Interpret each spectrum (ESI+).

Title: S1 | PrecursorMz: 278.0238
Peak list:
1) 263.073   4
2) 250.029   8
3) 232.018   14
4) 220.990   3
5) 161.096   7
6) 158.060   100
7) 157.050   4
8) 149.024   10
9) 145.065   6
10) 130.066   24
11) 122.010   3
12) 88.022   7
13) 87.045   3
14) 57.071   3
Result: Mass differences fit CH2O2 to 232.018. Tentative formulas, best first: C11H8N3O4S+, score 0.74. If right, neutral C11H7N3O4S, [M+H]+. Under C11H8N3O4S+: fragment formulas: 250.029 C10H8N3O3S+, 232.018 C10H6N3O2S+, 158.060 C10H8NO+, 149.024 C8H5O3+, 130.066 C9H8N+. RT 692 s.

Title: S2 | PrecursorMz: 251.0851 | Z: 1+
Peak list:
1) 251.085   100 = C12H15N2O2S+ precursor
2) 237.062   11
3) 236.062   73 = C11H12N2O2S+•
4) 171.104   5
5) 171.091   2
6) 170.097   3
Result: Likely Dansylamide, CN(C)c1cccc2c(S(N)(=O)=O)cccc12 (C12H14N2O2S, [M+H]+). RT 693 s.
Candidates for C12H14N2O2S [M+H]+, with the chance of each: Dansylamide, CN(C)c1cccc2c(S(N)(=O)=O)cccc12, p=78% | something else, p=22%

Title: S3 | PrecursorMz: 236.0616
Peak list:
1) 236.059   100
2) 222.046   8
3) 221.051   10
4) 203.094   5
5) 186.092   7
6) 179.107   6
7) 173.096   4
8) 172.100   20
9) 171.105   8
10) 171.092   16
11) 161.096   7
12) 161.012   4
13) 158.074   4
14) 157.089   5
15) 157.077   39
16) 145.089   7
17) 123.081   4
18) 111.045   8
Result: Fragments with one fitting formula: 157.077 C10H9N2+. RT 691 s.

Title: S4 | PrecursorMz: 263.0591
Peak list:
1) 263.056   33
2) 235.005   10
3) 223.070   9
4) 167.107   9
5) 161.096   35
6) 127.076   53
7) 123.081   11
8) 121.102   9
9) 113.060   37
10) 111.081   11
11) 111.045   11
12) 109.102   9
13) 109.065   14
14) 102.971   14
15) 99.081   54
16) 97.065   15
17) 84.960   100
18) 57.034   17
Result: Fragments with one fitting formula: 127.076 C7H11O2+, 121.102 C9H13+, 113.060 C6H9O2+, 111.081 C7H11O+, 111.045 C6H7O2+, 109.102 C8H13+, 109.065 C7H9O+, 99.081 C6H11O+, 97.065 C6H9O+, 57.034 C3H5O+. RT 694 s.

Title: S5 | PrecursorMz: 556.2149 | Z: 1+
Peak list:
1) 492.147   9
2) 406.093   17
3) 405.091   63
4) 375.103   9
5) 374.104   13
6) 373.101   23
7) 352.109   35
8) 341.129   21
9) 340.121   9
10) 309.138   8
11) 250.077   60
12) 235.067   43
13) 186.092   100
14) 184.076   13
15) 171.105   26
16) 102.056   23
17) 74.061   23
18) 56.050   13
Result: Fragments with one fitting formula: 102.056 C4H8NO2+, 74.061 C3H8NO+, 56.050 C3H6N+. RT 694 s.

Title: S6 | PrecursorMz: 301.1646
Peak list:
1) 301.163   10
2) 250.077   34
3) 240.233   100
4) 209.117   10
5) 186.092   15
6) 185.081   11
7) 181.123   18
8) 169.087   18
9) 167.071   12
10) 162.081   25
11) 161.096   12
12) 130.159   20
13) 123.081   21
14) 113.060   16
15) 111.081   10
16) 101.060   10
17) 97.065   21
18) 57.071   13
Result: Fragments with one fitting formula: 130.159 C8H20N+, 123.081 C8H11O+, 113.060 C6H9O2+, 111.081 C7H11O+, 101.060 C5H9O2+, 97.065 C6H9O+, 57.071 C4H9+. RT 693 s.

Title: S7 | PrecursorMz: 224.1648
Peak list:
1) 207.138   20 = C13H19O2+
2) 207.102   18
3) 179.107   35 = C11H15O2+
4) 177.055   23
5) 165.091   36 = C10H13O2+
6) 161.096   49 = C11H13O+
7) 150.027   22
8) 149.024   100
9) 137.097   29 = C9H13O+
10) 123.081   34 = C8H11O+
11) 121.102   24 = C9H13+
12) 113.060   18 = C6H9O2+
13) 111.045   17 = C6H7O2+
14) 109.065   21 = C7H9O+
15) 107.086   20 = C8H11+
16) 97.065   30 = C6H9O+
17) 95.086   22 = C7H11+
18) 73.066   19 = C4H9O+
Result: Tentative composition C13H22NO2+. RT 694 s.

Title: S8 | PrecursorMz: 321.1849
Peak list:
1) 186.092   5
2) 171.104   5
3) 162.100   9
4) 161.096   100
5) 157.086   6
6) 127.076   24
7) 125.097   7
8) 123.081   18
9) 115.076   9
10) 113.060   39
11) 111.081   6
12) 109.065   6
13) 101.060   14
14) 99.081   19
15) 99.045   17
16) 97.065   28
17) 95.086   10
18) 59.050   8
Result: The ion at 161.096 would be the monomer if this is a proton-bound dimer. Tentative formulas, best first: C22H25O2+, score 0.76; C14H29N2O4S+, score 0.12. Under C22H25O2+: assigned ions: 161.096 C11H13O+, 127.076 C7H11O2+, 125.097 C8H13O+, 123.081 C8H11O+, 115.076 C6H11O2+, 113.060 C6H9O2+, 111.081 C7H11O+, 109.065 C7H9O+, 101.060 C5H9O2+, 99.081 C6H11O+, 99.045 C5H7O2+, 97.065 C6H9O+, 95.086 C7H11+, 59.050 C3H7O+. RT 694 s.

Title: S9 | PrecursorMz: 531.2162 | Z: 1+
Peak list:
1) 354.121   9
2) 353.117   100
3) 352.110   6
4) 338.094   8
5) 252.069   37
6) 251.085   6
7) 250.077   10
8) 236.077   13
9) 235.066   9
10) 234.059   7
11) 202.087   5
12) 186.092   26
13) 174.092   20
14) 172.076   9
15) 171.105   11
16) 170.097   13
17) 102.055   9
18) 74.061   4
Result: Fragments with one fitting formula: 102.055 C4H8NO2+. RT 694 s.

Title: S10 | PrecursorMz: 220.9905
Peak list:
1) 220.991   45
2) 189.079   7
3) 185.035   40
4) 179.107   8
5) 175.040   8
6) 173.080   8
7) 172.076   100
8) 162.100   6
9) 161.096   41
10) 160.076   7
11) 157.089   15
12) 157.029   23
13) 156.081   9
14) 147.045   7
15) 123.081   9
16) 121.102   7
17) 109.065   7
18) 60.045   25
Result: Not annotated. RT 695 s.

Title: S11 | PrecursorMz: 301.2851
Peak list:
1) 250.077   15
2) 241.236   10
3) 240.233   100 = C15H30NO+
4) 209.117   9
5) 181.123   15
6) 169.087   14
7) 162.081   11
8) 139.076   7 = C8H11O2+
9) 130.159   10 = C8H20N+
10) 123.081   19 = C8H11O+
11) 121.102   9 = C9H13+
12) 115.076   8 = C6H11O2+
13) 113.060   13 = C6H9O2+
14) 111.081   8 = C7H11O+
15) 109.065   8 = C7H9O+
16) 101.060   10 = C5H9O2+
17) 97.065   16 = C6H9O+
18) 57.071   12 = C4H9+
Result: Likely formula C17H36N2O2 ([M+H]+, ion C17H37N2O2+). RT 692 s.
Candidates, with the chance of each: lauramidopropyl dimethylamine oxide, CCCCCCCCCCCC(=O)NCCC[N+](C)(C)[O-] as [M+H]+, p=38% | 3-(dodecanoylamino)propyl-hydroxy-dimethylazanium, CCCCCCCCCCCC(=O)NCCC[N+](C)(C)O as [M]+, p=4% | something else, p=58%

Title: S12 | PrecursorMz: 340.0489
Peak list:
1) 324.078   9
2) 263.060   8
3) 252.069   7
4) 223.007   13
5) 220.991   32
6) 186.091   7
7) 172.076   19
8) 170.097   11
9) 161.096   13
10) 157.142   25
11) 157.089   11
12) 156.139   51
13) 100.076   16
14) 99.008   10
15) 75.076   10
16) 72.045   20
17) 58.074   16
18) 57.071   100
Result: Fragments with one fitting formula: 100.076 C5H10NO+, 99.008 C4H3O3+, 72.045 C3H6NO+, 57.071 C4H9+. RT 692 s.

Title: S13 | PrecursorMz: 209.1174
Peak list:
1) 209.118   100 = C12H17O3+ precursor
2) 198.081   53
3) 191.107   58 = C12H15O2+
4) 167.107   59 = C10H15O2+
5) 163.112   66 = C11H15O+
6) 151.076   59 = C9H11O2+
7) 149.097   59 = C10H13O+
8) 135.117   38 = C10H15+
9) 135.081   39 = C9H11O+
10) 123.081   43 = C8H11O+
11) 121.102   73 = C9H13+
12) 113.060   53 = C6H9O2+
13) 109.065   40 = C7H9O+
14) 107.086   32 = C8H11+
15) 99.045   86 = C5H7O2+
16) 88.022   98
17) 59.050   70 = C3H7O+
18) 57.071   32 = C4H9+
Result: The ion is C12H17O3+. RT 694 s.

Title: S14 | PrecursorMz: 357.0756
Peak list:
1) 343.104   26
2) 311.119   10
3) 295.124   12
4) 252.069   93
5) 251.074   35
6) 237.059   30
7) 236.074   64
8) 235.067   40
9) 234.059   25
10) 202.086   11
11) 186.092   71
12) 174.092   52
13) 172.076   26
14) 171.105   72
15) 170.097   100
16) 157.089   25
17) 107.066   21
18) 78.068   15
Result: Tentative formulas, best first: C14H17N2O7S+, score 0.64. If right, neutral C14H16N2O7S, [M+H]+. Under C14H17N2O7S+: fragments: 252.069 C12H14NO3S+, 251.074 C13H15O3S+, 237.059 C12H13O3S+, 236.074 C12H14NO2S+, 234.059 C12H12NO2S+, 202.086 C12H12NO2+, 186.092 C12H12NO+, 172.076 C11H10NO+. RT 695 s.

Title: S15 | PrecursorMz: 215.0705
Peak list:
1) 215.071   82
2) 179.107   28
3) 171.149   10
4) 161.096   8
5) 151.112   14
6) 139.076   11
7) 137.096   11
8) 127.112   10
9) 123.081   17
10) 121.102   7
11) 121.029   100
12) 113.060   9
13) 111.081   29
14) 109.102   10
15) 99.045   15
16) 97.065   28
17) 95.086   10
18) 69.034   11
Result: Likely formula C13H10O3 ([M+H]+, ion C13H11O3+). RT 693 s.

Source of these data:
Source given for the study: environmental samples
Method: amino acid targeted analysis
Material: fracking fluid
Data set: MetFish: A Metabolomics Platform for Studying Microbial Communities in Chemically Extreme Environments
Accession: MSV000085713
